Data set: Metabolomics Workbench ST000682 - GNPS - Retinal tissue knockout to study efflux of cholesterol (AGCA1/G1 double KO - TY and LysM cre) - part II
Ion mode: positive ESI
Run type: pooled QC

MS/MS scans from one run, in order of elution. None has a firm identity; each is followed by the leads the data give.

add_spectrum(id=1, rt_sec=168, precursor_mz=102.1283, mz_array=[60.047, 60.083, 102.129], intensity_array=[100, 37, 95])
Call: Tentative composition C6H16N+.

add_spectrum(id=2, rt_sec=169, precursor_mz=320.3157, mz_array=[57.073, 71.087, 89.060, 107.070, 149.023, 205.088, 303.290, 313.143, 313.172, 313.237, 313.372, 320.316], intensity_array=[7, 4, 14, 36, 100, 18, 86, 18, 4, 6, 5, 18], assignment=["", "", "", "C4H11O3+", "", "", "C18H39O3+ (loss of NH3)", "", "", "", "", "precursor"])
Call: The ion is C18H42NO3+. A better scan would help confirm this. Estimated probability 0.97.

add_spectrum(id=3, rt_sec=171, precursor_mz=579.2912, mz_array=[159.080, 175.015, 231.077, 301.141, 483.193, 539.252, 539.390, 579.299], intensity_array=[11, 4, 4, 100, 10, 82, 24, 11], assignment=["C11H11O+", "", "C15H12NaO+", "C16H22NaO4+", "", "", "", "precursor"])
Call: Tentative composition C32H44NaO8+. Estimated probability 0.84.

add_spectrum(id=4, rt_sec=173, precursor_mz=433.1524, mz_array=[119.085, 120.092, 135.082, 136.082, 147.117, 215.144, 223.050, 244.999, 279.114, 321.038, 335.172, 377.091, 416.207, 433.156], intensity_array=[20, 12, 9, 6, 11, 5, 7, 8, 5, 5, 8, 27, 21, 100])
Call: Mass differences fit C4H8 to 377.091. By mass alone: 147.117 C11H15+, 119.085 C9H11+.

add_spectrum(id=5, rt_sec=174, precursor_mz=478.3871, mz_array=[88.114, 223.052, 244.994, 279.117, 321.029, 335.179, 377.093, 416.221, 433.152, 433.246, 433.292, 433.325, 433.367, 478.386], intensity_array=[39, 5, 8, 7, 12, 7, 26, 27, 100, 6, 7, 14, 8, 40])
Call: Tentative composition C29H52NO4+. A better scan would help confirm this. Much of the strong signal is not assigned to this ion.

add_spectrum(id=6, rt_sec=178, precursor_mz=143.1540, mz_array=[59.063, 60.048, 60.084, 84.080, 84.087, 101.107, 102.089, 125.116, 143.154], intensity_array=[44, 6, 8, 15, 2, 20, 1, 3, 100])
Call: Ion C8H19N2+, likely [M+H]+ of C8H18N2; structure open.

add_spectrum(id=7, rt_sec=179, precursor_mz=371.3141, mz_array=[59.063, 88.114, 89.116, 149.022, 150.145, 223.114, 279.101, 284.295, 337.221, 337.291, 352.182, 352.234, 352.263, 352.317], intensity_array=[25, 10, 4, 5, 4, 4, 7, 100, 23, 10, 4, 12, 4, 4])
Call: Tentative composition C22H43O4+. A better scan would help confirm this.

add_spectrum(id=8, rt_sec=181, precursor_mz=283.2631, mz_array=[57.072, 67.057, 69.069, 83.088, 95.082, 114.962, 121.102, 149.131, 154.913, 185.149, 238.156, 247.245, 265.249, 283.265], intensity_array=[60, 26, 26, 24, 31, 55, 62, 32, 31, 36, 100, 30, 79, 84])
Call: The ion is C18H35O2+. Much of the strong signal is not assigned to this ion.

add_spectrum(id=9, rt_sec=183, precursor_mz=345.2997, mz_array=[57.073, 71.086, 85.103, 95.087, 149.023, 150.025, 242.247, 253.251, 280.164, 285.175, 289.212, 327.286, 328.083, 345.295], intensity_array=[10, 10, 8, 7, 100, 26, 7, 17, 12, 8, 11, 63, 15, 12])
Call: The ion is C20H41O4+. A better scan would help confirm this.

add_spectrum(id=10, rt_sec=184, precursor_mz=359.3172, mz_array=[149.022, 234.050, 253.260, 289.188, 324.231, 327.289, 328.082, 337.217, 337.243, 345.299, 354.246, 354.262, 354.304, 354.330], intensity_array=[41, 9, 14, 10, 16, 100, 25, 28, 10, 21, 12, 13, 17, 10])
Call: Tentative composition C21H43O4+.

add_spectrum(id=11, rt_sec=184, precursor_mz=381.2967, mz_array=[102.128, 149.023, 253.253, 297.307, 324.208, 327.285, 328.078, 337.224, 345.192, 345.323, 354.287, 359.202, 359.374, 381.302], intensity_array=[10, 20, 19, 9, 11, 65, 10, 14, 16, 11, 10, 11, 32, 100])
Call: Mass differences fit HCN to 354.287. By mass alone: 102.128 C6H16N+.

add_spectrum(id=12, rt_sec=186, precursor_mz=362.3268, mz_array=[57.073, 71.087, 85.103, 95.086, 253.253, 271.263, 327.291, 345.301, 351.309, 362.326], intensity_array=[4, 4, 3, 4, 31, 7, 100, 67, 20, 12], assignment=["", "", "", "C7H11+", "C17H33O+", "C17H35O2+ (loss of C3H9NO2)", "C20H39O3+ (loss of H2O + NH3)", "C20H41O4+ (loss of NH3)", "", "precursor"])
Call: Likely the lipid MG 17:0 (C20H40O4, [M+NH4]+). Estimated probability 0.83.

add_spectrum(id=13, rt_sec=189, precursor_mz=602.3558, mz_array=[166.022, 203.143, 219.175, 384.189, 580.373, 597.401, 602.356], intensity_array=[2, 2, 48, 3, 2, 18, 100], assignment=["C4H5N3NaO3+", "", "C15H23O+ (piece *Cc1cc(C(C)(C)C)c(O)c(C(C)(C)C)c1)", "C19H27N3NaO4+", "", "", "precursor"])
Call: [M+Na]+ of C34H49N3O5, probably Cn1c(=O)n(Cc2cc(C(C)(C)C)c(O)c(C(C)(C)C)c2)c(=O)n(Cc2cc(C(C)(C)C)c(O)c(C(C)(C)C)c2)c1=O. Likely class: Benzene and substituted derivatives. Estimated probability 0.77.
Structure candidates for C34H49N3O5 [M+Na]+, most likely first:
  Cn1c(=O)n(Cc2cc(C(C)(C)C)c(O)c(C(C)(C)C)c2)c(=O)n(Cc2cc(C(C)(C)C)c(O)c(C(C)(C)C)c2)c1=O, p=0.77
  none of these, p=0.23

add_spectrum(id=14, rt_sec=191, precursor_mz=279.1590, mz_array=[121.029, 149.024, 205.086, 279.160], intensity_array=[7, 100, 18, 11], assignment=["C7H5O2+", "C8H5O3+", "C12H13O3+ (loss of C4H10O)", "precursor"])
Call: Tentatively Dibutyl phthalate, CCCCOC(=O)c1ccccc1C(=O)OCCCC or a related isomer (C16H22O4, [M+H]+). Likely class: Benzene and substituted derivatives. Estimated probability 0.52.
Structure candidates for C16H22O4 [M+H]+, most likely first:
  Dibutyl phthalate, CCCCOC(=O)c1ccccc1C(=O)OCCCC, p=0.37
  Butyl isobutyl phthalate, CCCCOC(=O)c1ccccc1C(=O)OCC(C)C, p=0.10
  Octyl hydrogen phthalate, CCCCCCCCOC(=O)c1ccccc1C(=O)O, p=0.09
  Diisobutyl phthalate, CC(C)COC(=O)c1ccccc1C(=O)OCC(C)C, p=0.06
  none of these, p=0.38

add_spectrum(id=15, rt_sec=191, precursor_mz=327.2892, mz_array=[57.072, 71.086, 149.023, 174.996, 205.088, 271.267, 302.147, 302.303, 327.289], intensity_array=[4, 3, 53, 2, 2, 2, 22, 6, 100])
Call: The ion is C20H39O3+. A better scan would help confirm this.

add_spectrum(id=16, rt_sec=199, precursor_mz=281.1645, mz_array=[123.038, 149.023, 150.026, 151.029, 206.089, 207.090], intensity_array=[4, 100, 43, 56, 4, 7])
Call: Tentative composition C16H23O4+. The selected precursor is its M+2 isotope peak. Estimated probability 0.51.

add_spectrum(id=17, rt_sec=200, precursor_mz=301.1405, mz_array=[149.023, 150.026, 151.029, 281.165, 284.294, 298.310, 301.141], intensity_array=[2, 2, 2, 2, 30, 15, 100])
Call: Tentative composition C16H22NaO4+. A better scan would help confirm this.

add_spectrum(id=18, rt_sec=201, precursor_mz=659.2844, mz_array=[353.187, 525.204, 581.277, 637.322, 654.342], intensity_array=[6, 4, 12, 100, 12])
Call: Tentative composition C33H50NaO8P2+. Much of the strong signal is not assigned to this ion.

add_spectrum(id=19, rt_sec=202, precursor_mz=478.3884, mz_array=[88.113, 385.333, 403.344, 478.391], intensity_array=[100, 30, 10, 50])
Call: Tentative composition C29H52NO4+. A better scan would help confirm this.

add_spectrum(id=20, rt_sec=205, precursor_mz=492.4076, mz_array=[102.128, 259.196, 307.113, 326.338, 363.174, 371.162, 371.190, 371.312, 419.225, 464.364, 464.386, 464.410, 475.303, 492.404], intensity_array=[100, 8, 11, 7, 8, 8, 7, 16, 10, 22, 17, 8, 31, 39], assignment=["C6H16N+", "", "", "", "", "", "", "", "", "", "C29H52O4+•", "C29H54NO3+ (loss of CO)", "", "precursor"])
Call: Tentative composition C30H54NO4+. A better scan would help confirm this. Estimated probability 0.69.

add_spectrum(id=21, rt_sec=207, precursor_mz=388.3419, mz_array=[55.057, 57.071, 71.087, 101.059, 111.044, 129.054, 133.085, 147.065, 241.179, 259.189, 371.314, 388.340], intensity_array=[4, 6, 6, 5, 14, 72, 4, 62, 27, 31, 100, 13], assignment=["", "", "C5H11+", "C5H9O2+", "C6H7O2+", "C6H9O3+", "", "C6H11O4+", "", "C14H27O4+ (piece *OC(=O)CCCCC(=O)OCC(CC)CCCC)", "C22H43O4+ (loss of NH3)", "precursor"])
Call: [M+NH4]+ of C22H42O4, probably Di(2-ethylhexyl) adipate, CCCCC(CC)COC(=O)CCCCC(=O)OCC(CC)CCCC. Likely class: Fatty Acyls. Estimated probability 0.84.
Structure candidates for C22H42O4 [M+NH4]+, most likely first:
  Di(2-ethylhexyl) adipate, CCCCC(CC)COC(=O)CCCCC(=O)OCC(CC)CCCC, p=0.84
  Dioctyl adipate, CCCCCCCCOC(=O)CCCCC(=O)OCCCCCCCC, p=0.07
  none of these, p=0.09

add_spectrum(id=22, rt_sec=208, precursor_mz=425.3240, mz_array=[59.063, 149.022, 150.025, 167.033, 281.167, 371.314, 385.333, 393.298, 403.342, 420.356, 425.322], intensity_array=[1, 2, 1, 2, 2, 8, 45, 30, 21, 3, 100], assignment=["", "", "", "", "", "C22H43O4+ (loss of CH3NaO)", "C23H45O4+ (loss of HNaO)", "C22H42NaO4+ (loss of CH4O)", "", "", "precursor"])
Call: Tentative composition C23H46NaO5+. This ion alone may not settle the call. Estimated probability 0.61.

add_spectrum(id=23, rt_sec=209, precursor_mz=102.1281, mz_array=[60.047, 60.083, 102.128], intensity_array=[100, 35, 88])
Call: Tentative composition C6H16N+. Much of the strong signal is not assigned to this ion.

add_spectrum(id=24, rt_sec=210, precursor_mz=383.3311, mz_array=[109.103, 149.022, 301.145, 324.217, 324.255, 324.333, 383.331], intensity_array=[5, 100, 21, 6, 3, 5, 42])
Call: Tentative composition C27H43O+. This spectrum alone may not be enough to confirm it. Much of the strong signal is not assigned to this ion.

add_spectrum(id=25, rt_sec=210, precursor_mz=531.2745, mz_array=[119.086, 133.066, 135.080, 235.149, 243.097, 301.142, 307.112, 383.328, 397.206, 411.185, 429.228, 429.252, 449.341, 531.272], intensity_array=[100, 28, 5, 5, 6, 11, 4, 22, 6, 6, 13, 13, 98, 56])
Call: Tentative composition C33H39O6+. This ion alone may not settle the call.

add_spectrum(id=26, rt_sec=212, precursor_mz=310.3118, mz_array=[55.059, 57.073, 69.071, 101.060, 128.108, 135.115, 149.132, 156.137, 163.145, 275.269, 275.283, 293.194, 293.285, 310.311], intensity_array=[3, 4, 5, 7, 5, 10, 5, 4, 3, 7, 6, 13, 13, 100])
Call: Tentative composition C20H40NO+.

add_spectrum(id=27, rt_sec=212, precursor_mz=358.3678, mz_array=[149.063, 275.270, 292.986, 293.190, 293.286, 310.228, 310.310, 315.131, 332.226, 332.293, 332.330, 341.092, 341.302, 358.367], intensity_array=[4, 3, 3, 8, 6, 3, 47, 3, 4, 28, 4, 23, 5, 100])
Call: Tentative composition C22H48NO2+.

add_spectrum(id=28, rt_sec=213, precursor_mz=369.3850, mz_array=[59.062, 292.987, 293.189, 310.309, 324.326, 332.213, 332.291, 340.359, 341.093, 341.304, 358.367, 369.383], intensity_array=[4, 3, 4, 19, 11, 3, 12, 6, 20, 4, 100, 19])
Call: Tentative composition C23H49N2O+. Much of the strong signal is not assigned to this ion.

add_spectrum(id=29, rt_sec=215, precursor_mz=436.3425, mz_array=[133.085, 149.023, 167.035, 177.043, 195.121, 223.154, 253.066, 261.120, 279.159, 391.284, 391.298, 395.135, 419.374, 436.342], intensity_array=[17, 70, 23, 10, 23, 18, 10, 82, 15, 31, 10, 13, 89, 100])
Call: Tentative composition C26H46NO4+.
